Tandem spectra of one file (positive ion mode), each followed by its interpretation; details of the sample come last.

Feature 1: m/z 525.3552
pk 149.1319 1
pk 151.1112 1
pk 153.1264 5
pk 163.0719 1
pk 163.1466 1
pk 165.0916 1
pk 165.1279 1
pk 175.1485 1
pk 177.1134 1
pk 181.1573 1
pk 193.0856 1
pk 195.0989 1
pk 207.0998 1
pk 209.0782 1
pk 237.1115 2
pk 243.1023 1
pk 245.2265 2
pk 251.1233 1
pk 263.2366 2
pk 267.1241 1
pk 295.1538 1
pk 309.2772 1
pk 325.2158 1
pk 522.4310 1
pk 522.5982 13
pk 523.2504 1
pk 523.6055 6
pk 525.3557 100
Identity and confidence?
Low-mass fragments fit 151.1112 C10H15O+, 149.1319 C11H17+. No confident formula. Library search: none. Retention time: 6.7 min.

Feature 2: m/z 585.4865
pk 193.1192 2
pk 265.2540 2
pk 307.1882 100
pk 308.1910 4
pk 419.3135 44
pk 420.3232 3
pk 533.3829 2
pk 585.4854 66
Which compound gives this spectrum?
Candidate ion formulas, none certain: C36H66NaO4+ 0.09. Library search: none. Retention time: 7.4 min.

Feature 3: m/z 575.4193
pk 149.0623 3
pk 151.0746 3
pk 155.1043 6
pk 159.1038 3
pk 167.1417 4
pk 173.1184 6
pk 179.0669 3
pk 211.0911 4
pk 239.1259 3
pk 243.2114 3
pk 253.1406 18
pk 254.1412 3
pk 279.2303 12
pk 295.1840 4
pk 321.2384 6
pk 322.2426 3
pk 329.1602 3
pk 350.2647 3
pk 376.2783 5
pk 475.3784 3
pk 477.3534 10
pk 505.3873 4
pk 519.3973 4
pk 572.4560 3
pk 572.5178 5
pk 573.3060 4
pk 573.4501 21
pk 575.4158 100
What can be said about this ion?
No confident formula. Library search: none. Retention time: 6.9 min.

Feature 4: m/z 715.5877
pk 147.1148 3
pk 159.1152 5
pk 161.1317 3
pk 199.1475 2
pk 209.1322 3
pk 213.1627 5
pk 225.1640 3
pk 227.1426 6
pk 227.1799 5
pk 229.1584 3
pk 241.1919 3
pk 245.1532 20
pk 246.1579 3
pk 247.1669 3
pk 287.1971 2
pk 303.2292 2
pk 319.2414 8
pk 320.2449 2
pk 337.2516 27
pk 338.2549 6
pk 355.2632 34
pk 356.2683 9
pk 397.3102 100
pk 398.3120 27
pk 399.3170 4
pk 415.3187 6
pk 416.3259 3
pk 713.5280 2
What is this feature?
Ion C45H79O6+, likely [M+H]+ of C45H78O6; structure open. Likely class: Steroids and steroid derivatives. Estimated probability 0.83. Retention time: 7.5 min.
Peak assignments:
- m/z 213.1627 C16H21+
- m/z 227.1426 C16H19O+
- m/z 227.1799 C17H23+
- m/z 245.1532 C16H21O2+
- m/z 319.2414 C24H31+
- m/z 337.2516 C24H33O+
- m/z 355.2632 C24H35O2+
- m/z 397.3102 C27H41O2+
- m/z 415.3187 C27H43O3+
Candidates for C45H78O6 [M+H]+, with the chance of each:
- 0.09 CCCCCCCCC=CCCCCCCCC(=O)OC1CCC2(C)C(C1)CC(O)C1C2CC(O)C2(C)C(C(C)CCC(=O)OC(C)C)CCC12 (in silico)
- 0.03 CCCCCCCCC=CCCCCCCCC(=O)OC1CC2C(C(O)CC3CC(O)CCC32C)C2CCC(C(C)CCC(=O)OC(C)C)C12C (in silico)
- 0.88 other

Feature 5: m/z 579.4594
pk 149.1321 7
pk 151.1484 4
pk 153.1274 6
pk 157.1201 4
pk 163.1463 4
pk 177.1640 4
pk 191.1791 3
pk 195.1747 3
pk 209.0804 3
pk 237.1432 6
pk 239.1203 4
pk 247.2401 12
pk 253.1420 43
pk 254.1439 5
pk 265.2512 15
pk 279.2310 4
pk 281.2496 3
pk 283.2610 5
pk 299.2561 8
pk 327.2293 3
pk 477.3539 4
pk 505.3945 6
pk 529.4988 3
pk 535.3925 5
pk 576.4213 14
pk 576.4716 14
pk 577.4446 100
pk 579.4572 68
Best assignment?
Low-mass fragments fit 153.1274 C10H17O+, 149.1321 C11H17+. No confident formula. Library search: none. Retention time: 7.0 min.

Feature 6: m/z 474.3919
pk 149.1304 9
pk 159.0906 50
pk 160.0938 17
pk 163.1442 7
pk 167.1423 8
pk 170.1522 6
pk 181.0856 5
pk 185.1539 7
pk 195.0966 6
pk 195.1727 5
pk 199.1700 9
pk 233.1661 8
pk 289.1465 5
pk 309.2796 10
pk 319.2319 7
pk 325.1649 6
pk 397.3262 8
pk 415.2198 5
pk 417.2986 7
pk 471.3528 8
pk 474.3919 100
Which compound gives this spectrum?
Tentative composition C28H53NNaO3+. This ion alone may not settle the call. Retention time: 6.4 min.

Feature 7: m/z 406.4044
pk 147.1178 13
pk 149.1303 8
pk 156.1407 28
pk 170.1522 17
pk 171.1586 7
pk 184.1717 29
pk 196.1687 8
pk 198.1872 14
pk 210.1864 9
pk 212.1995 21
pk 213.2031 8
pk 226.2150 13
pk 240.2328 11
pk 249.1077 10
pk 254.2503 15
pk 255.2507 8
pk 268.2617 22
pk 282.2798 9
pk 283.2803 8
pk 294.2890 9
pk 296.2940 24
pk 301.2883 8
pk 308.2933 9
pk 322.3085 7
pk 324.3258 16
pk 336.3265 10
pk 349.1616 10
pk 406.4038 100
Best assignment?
Ion C27H52NO+, likely [M+H]+ of C27H51NO; structure open. Retention time: 6.3 min.

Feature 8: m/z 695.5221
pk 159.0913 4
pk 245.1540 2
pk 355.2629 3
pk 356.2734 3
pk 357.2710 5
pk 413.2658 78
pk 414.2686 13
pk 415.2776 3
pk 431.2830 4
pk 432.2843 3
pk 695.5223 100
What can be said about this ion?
Likely CCCCCCCCC=CCCCCCCCC(=O)OC1CCC2(C)C(C1)CC(O)C1C2CC(O)C2(C)C(C(C)CCC(=O)O)CCC12 or a close isomer (C42H72O6, [M+Na]+). Likely class: Steroids and steroid derivatives. Estimated probability 0.82. Retention time: 6.5 min.
Peak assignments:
- m/z 413.2658 C24H38NaO4+
- m/z 695.5223 C42H72NaO6+ precursor
Candidates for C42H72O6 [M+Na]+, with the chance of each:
- 0.47 CCCCCCCCC=CCCCCCCCC(=O)OC1CCC2(C)C(C1)CC(O)C1C2CC(O)C2(C)C(C(C)CCC(=O)O)CCC12
- 0.53 other

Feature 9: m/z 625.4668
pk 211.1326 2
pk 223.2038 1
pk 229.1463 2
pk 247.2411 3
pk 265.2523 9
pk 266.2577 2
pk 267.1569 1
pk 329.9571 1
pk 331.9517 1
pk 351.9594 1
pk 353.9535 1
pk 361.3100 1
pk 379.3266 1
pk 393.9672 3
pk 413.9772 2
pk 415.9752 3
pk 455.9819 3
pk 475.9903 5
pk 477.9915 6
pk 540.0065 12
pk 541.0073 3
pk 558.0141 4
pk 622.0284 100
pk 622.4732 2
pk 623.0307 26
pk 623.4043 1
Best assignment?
The ion is C36H65O8+. This ion alone may not settle the call. Much of the strong signal is not assigned to this ion. Retention time: 6.7 min.

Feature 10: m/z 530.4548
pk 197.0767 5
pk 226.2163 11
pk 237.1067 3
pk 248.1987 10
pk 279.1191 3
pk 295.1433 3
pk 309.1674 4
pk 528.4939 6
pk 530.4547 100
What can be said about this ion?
Tentative composition C32H61NNaO3+. This ion alone may not settle the call. Retention time: 7.6 min.

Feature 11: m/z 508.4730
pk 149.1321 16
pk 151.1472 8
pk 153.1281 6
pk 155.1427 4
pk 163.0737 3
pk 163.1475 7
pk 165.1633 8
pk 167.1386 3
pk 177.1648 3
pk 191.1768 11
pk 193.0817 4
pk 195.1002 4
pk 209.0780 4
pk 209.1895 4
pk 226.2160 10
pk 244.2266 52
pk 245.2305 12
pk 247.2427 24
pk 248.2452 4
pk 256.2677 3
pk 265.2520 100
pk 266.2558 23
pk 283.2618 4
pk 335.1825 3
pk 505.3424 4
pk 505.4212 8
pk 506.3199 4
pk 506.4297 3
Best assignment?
Tentative composition C32H62NO3+. Estimated probability 0.80. Retention time: 7.6 min.
Peak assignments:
- m/z 149.1321 C11H17+
- m/z 151.1472 C11H19+
- m/z 163.1475 C12H19+
- m/z 165.1633 C12H21+
- m/z 226.2160 C14H28NO+
- m/z 244.2266 C14H30NO2+
- m/z 265.2520 C18H33O+

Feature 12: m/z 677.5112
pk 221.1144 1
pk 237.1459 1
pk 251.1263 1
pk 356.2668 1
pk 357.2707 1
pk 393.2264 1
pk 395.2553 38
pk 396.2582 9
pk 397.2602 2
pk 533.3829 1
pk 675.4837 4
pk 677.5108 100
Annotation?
Ion C42H70NaO5+, likely [M+Na]+ of C42H70O5; structure open. Likely class: Steroids and steroid derivatives. This ion alone may not settle the call. Estimated probability 0.73. Retention time: 7.1 min.
Peak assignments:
- m/z 395.2553 C24H36NaO3+
- m/z 677.5108 C42H70NaO5+ precursor

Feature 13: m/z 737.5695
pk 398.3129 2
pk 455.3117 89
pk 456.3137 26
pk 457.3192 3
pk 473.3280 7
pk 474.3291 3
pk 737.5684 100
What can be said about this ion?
Ion C45H78NaO6+, likely [M+Na]+ of C45H78O6; structure open. Likely class: Steroids and steroid derivatives. This ion alone may not settle the call. Estimated probability 0.78. Retention time: 7.5 min.
Peak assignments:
- m/z 455.3117 C27H44NaO4+
- m/z 737.5684 C45H78NaO6+ precursor

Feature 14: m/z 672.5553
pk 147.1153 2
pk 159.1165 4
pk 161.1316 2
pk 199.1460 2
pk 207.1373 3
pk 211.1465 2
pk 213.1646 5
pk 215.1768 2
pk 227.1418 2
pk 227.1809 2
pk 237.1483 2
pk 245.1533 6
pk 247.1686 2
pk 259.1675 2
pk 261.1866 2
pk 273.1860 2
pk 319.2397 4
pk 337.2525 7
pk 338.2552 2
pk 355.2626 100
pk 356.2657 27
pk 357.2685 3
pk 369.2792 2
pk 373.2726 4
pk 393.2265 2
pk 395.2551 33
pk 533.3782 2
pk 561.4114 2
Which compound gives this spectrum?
Ion C42H74NO5+, likely [M+NH4]+ of C42H70O5; structure open. Likely class: Steroids and steroid derivatives. Estimated probability 0.78. Retention time: 7.1 min.
Peak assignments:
- m/z 159.1165 C12H15+
- m/z 245.1533 C16H21O2+
- m/z 337.2525 C24H33O+
- m/z 355.2626 C24H35O2+
- m/z 373.2726 C24H37O3+

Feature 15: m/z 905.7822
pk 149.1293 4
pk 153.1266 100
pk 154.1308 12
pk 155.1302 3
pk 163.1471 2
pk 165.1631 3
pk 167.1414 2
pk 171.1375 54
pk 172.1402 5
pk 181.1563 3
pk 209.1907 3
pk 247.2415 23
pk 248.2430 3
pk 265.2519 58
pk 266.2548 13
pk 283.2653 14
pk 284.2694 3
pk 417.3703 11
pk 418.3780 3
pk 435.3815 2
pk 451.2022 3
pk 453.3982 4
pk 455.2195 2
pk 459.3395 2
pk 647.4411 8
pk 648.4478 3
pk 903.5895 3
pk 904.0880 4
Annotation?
[2M+H]+ of C28H52O4; a weak lead is 3-hydroxy undecanoic acid-C17:1, CCCCCCC=CCCCCCCCCC(=O)OC(CCCCCCCC)CC(=O)O or something close to it. This ion alone may not settle the call. Estimated probability 0.69. Retention time: 6.7 min.
Peak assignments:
- m/z 153.1266 C10H17O+
- m/z 171.1375 C10H19O2+
- m/z 247.2415 C18H31+
- m/z 265.2519 C18H33O+
- m/z 417.3703 C28H49O2+

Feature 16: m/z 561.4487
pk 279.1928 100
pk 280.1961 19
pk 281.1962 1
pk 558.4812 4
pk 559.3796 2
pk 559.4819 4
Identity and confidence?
Tentative composition C33H62NaO5+. Retention time: 7.7 min.
Peak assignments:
- m/z 279.1928 C15H28NaO3+

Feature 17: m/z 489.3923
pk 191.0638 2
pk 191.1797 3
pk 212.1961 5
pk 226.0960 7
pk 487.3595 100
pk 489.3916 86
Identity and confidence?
The ion is C29H54NaO4+. This ion alone may not settle the call. Retention time: 6.9 min.

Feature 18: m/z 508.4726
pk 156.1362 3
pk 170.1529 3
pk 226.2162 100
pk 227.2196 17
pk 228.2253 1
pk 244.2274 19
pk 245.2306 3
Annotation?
Ion C32H62NO3+, likely [M+H]+ of C32H61NO3; structure open. Estimated probability 0.86. Retention time: 7.0 min.
Peak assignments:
- m/z 226.2162 C14H28NO+
- m/z 244.2274 C14H30NO2+
Candidates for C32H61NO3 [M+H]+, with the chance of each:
- 0.11 CCCCCCCCC=CCCCCCCCC(=O)OCCNC(=O)CCCCCCCCCCC (in silico)
- 0.89 other

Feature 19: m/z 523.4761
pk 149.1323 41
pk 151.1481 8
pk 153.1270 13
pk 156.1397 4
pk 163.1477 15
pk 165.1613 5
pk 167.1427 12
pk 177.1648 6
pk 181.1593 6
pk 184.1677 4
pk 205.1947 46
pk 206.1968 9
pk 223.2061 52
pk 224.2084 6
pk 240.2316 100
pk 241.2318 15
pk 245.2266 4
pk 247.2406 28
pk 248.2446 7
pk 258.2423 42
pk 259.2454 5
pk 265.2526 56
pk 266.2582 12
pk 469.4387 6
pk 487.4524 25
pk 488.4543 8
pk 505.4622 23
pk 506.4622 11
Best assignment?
Neutral losses: 2 H2O to 487.4524. Low-mass fragments fit 167.1427 C11H19O+, 163.1477 C12H19+, 153.1270 C10H17O+, 151.1481 C11H19+, 149.1323 C11H17+. No confident formula. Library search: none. Retention time: 7.5 min.

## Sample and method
Mass spectrometer: maXis
Preparation in this study: Chemically synthesized acyl ester mixtures; LC-MS/MS on Bruker maXis HD Q-ToF, Kinetex polar C18 column, water/acetonitrile with 0.1% formic acid gradient, positive mode.
Run type: standard
Material: synthetic acyl ester mixture with fatty acid C18:1
Method: LC-MS/MS, maXis Q-ToF, positive mode
Data set: Synthetic mixtures of acyl esters
